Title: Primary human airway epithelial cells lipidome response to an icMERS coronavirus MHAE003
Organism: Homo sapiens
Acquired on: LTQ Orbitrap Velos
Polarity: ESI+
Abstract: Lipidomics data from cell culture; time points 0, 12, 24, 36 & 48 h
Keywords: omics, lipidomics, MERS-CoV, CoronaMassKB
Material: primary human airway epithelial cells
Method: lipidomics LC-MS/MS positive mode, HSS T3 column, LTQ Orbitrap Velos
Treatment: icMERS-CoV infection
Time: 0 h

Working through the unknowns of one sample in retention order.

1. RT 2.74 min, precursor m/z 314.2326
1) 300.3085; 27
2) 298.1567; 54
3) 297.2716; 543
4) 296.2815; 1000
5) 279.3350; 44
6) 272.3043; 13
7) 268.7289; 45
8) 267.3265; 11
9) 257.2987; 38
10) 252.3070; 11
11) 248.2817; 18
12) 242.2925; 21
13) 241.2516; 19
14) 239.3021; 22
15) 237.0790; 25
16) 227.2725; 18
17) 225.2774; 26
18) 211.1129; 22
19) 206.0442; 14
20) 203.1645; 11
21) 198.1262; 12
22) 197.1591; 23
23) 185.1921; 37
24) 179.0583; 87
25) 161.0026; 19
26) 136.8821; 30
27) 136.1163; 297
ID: Tentative composition C17H32NO4+. A better scan would help confirm this. Much of the strong signal is not assigned to this ion.

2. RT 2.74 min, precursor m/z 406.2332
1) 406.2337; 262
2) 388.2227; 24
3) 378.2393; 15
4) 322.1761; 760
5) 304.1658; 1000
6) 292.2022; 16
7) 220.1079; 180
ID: Tentative formulas, best first: C21H32N3O5+ (score 0.86, explains 100%). The first would be C21H31N3O5 as [M+H]+. Under C21H32N3O5+: main product ions: 322.1761 C16H24N3O4+, 304.1658 C16H22N3O3+, 220.1079 C11H14N3O2+.

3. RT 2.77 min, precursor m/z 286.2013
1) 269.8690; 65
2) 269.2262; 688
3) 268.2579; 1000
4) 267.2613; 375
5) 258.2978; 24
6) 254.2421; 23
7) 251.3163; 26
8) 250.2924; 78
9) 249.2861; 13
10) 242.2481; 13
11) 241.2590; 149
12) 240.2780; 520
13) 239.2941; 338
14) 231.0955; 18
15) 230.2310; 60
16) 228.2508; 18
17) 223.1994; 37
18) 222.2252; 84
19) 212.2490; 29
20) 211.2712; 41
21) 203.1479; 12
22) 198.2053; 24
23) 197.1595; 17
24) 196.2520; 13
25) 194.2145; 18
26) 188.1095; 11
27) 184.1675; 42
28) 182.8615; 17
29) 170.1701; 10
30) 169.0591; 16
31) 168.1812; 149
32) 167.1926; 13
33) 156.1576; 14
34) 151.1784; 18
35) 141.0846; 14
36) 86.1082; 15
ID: Tentative composition C15H28NO4+. A better scan would help confirm this. Much of the strong signal is not assigned to this ion.

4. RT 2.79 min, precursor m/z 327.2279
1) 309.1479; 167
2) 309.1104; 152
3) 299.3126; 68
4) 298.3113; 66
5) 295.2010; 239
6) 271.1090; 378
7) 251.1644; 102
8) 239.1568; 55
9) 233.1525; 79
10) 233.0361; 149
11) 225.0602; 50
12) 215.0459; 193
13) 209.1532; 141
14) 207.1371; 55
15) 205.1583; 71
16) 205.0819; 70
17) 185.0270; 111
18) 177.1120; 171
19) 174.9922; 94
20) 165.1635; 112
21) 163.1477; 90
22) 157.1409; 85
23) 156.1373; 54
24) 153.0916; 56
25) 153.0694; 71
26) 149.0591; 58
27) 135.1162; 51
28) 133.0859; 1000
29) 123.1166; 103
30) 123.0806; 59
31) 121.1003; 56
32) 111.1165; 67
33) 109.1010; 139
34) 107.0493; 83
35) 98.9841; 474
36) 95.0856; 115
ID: Low-mass fragments fit 165.1635 C12H21+, 163.1477 C12H19+, 153.0916 C9H13O2+, 135.1162 C10H15+, 133.0859 C6H13O3+, 123.1166 C9H15+, 123.0806 C8H11O+, 121.1003 C9H13+, 111.1165 C8H15+, 109.1010 C8H13+, 107.0493 C7H7O+, 95.0856 C7H11+. Commonly read as 133.0859 (polyethylene glycol unit), though other structures fit.

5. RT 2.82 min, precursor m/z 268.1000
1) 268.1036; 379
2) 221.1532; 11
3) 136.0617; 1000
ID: Tentative composition C13H18NO3S+. A better scan would help confirm this. Much of the strong signal is not assigned to this ion.

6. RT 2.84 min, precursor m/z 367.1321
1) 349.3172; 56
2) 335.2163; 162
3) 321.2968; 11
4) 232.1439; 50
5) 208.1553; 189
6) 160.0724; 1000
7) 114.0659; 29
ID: [M+H]+ of C17H22N2O5S; best candidate, uncertain: COC(=O)C(NC(=O)Cc1ccccc1)C1NC(C(=O)O)C(C)(C)S1. A better scan would help confirm this.
Candidates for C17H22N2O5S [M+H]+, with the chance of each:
  COC(=O)C(NC(=O)Cc1ccccc1)C1NC(C(=O)O)C(C)(C)S1, p=67%
  not listed, p=33%

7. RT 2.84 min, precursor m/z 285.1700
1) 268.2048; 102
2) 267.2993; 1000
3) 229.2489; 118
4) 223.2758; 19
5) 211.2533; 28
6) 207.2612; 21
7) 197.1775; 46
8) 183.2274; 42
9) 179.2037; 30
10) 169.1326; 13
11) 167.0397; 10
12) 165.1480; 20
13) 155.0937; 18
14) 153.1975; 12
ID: The ion is C15H25O5+. A better scan would help confirm this. Much of the strong signal is not assigned to this ion.

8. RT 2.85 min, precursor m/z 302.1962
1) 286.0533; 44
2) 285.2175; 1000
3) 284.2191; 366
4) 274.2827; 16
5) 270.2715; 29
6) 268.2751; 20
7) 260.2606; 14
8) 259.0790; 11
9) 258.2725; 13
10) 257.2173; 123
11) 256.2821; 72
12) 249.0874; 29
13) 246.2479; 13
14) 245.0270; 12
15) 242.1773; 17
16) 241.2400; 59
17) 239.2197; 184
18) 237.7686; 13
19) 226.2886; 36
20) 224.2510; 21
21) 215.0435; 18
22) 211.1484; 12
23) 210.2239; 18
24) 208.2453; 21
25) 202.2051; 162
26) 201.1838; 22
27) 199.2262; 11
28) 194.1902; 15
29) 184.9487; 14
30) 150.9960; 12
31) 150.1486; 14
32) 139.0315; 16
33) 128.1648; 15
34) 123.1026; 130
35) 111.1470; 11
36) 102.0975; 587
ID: The ion is C15H28NO5+. A better scan would help confirm this. Much of the strong signal is not assigned to this ion.

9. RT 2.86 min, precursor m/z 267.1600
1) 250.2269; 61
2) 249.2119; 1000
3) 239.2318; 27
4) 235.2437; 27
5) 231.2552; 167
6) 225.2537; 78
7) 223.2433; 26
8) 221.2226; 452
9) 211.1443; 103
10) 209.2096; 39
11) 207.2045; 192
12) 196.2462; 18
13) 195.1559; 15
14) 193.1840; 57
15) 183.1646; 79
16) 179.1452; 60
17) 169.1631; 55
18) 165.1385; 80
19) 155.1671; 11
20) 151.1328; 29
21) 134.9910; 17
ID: Tentative composition C15H23O4+. A better scan would help confirm this. Much of the strong signal is not assigned to this ion.

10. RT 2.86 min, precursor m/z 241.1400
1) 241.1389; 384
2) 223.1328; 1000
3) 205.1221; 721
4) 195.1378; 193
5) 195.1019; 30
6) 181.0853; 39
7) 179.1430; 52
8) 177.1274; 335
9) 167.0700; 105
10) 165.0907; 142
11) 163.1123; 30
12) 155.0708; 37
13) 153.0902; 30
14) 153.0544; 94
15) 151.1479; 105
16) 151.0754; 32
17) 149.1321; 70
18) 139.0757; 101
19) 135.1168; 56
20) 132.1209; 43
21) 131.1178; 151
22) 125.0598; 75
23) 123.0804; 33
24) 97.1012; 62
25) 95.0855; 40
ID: Low-mass fragments fit 131.1178 C6H15N2O+, 97.1012 C7H13+.

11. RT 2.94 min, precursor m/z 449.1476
1) 449.1492; 197 [precursor]
2) 425.7951; 12
3) 393.0863; 1000 [C15H23O8P2+]
4) 337.0236; 896 [C11H15O8P2+]
5) 260.9927; 216 [C5H11O8P2+]
6) 239.0494; 13
7) 195.0983; 45
8) 163.0157; 22
9) 153.0546; 15
10) 151.0730; 21
11) 151.0152; 15
12) 147.1171; 40 [C11H15+]
13) 125.0944; 13
14) 124.9753; 11
15) 123.0800; 15
ID: Likely formula C19H30O8P2 ([M+H]+, ion C19H31O8P2+).
Candidates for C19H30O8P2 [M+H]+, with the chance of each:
  CC(C)(C)c1ccc(OP2(=O)OCC3(COP(=O)(O)OC3)CO2)c(C(C)(C)C)c1, p=51%
  not listed, p=49%

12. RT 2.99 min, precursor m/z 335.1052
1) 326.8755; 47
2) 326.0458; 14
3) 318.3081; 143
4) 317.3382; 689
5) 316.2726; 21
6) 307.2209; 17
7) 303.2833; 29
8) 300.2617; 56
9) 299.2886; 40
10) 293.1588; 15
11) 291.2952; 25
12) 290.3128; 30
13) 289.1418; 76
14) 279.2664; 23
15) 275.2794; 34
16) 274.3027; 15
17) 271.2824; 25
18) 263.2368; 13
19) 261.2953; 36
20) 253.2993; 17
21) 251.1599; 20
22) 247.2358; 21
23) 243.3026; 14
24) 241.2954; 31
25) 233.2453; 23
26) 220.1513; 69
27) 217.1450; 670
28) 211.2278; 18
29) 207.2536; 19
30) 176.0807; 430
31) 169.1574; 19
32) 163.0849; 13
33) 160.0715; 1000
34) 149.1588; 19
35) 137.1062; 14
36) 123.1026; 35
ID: The ion is C16H19N2O4S+. A better scan would help confirm this.

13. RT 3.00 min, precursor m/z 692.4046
1) 375.2025; 14
2) 331.1751; 40 [C16H27O7+]
3) 305.1579; 23
4) 287.1497; 53 [C14H23O6+]
5) 283.1734; 16
6) 261.1315; 28
7) 243.1219; 28
8) 239.1495; 25
9) 217.1061; 31
10) 215.1281; 27
11) 199.0959; 70 [C10H15O4+]
12) 195.1221; 45 [C8H19O5+]
13) 184.0722; 15
14) 177.1118; 208 [C8H17O4+]
15) 175.0962; 55 [C8H15O4+]
16) 173.0806; 112 [C8H13O4+]
17) 157.0859; 18
18) 155.0700; 289 [C8H11O3+]
19) 151.0968; 24
20) 143.0715; 16
21) 137.0594; 71 [C8H9O2+]
22) 133.0858; 1000 [C6H13O3+]
23) 131.0702; 95 [C6H11O3+]
24) 129.0545; 75 [C6H9O3+]
25) 127.0391; 15
26) 125.0598; 86 [C7H9O2+]
27) 117.0911; 32
28) 115.0755; 13
29) 113.0597; 48 [C6H9O2+]
30) 111.0440; 210 [C6H7O2+]
31) 109.0649; 27
32) 104.1076; 20
33) 103.0390; 35
34) 99.0440; 348 [C5H7O2+]
35) 97.0650; 14
36) 95.0495; 35
ID: Tentative composition C30H62NO16+.

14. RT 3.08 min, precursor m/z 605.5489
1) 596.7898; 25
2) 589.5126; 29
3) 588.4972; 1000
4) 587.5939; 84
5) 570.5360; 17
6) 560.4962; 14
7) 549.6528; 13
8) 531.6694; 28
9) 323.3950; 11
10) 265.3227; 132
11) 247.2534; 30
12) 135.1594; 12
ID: The ion is C39H73O4+. A better scan would help confirm this. Much of the strong signal is not assigned to this ion.

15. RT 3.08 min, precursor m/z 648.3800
1) 631.3530; 93 [C28H55O15+]
2) 587.3226; 25
3) 543.2954; 17
4) 437.2378; 13
5) 375.2008; 23
6) 349.1864; 50 [C16H29O8+]
7) 331.1750; 45 [C16H27O7+]
8) 305.1596; 89 [C14H25O7+]
9) 287.1486; 80 [C14H23O6+]
10) 283.1744; 28
11) 261.1328; 61 [C12H21O6+]
12) 243.1223; 47 [C12H19O5+]
13) 239.1493; 37
14) 221.1378; 37
15) 217.1067; 46 [C10H17O5+]
16) 199.0962; 68 [C10H15O4+]
17) 195.1222; 46 [C8H19O5+]
18) 177.1118; 269 [C8H17O4+]
19) 175.0962; 68 [C8H15O4+]
20) 173.0806; 118 [C8H13O4+]
21) 157.0853; 22
22) 155.0700; 294 [C8H11O3+]
23) 151.0966; 37
24) 137.0593; 46 [C8H9O2+]
25) 133.0858; 1000 [C6H13O3+]
26) 131.0701; 100 [C6H11O3+]
27) 129.0545; 64 [C6H9O3+]
28) 125.0597; 69 [C7H9O2+]
29) 123.0802; 14
30) 117.0910; 32
31) 113.0596; 33
32) 111.0439; 169 [C6H7O2+]
33) 107.0701; 13
34) 103.0390; 16
35) 99.0441; 287 [C5H7O2+]
36) 95.0493; 15
ID: Likely formula C28H54O15 ([M+NH4]+, ion C28H58NO15+).

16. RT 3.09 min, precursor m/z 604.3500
1) 587.3264; 233 [C26H51O14+]
2) 543.3015; 47 [C24H47O13+]
3) 349.1855; 75
4) 305.1587; 155 [C14H25O7+]
5) 287.1488; 71 [C14H23O6+]
6) 283.1750; 37
7) 265.2526; 124 [C18H33O+]
8) 261.1332; 134 [C12H21O6+]
9) 247.2421; 37
10) 243.1216; 86 [C12H19O5+]
11) 239.1490; 56 [C10H23O6+]
12) 221.1376; 48 [C10H21O5+]
13) 217.1065; 65 [C10H17O5+]
14) 199.0958; 92 [C10H15O4+]
15) 195.1222; 73 [C8H19O5+]
16) 177.1119; 267 [C8H17O4+]
17) 175.0963; 85 [C8H15O4+]
18) 173.0805; 130 [C8H13O4+]
19) 155.0700; 301 [C8H11O3+]
20) 151.0966; 58 [C6H15O4+]
21) 149.1325; 35
22) 137.1327; 38
23) 135.1166; 79 [C10H15+]
24) 133.0858; 1000 [C6H13O3+]
25) 131.0701; 107 [C6H11O3+]
26) 129.0546; 42 [C6H9O3+]
27) 125.0596; 93 [C7H9O2+]
28) 123.1169; 42 [C9H15+]
29) 121.1012; 75 [C9H13+]
30) 113.0598; 35
31) 111.0440; 160 [C6H7O2+]
32) 109.1012; 111 [C8H13+]
33) 99.0441; 288 [C5H7O2+]
34) 97.1012; 99 [C7H13+]
35) 95.0856; 180 [C7H11+]
36) 95.0492; 35
ID: Likely formula C26H50O14 ([M+NH4]+, ion C26H54NO14+).
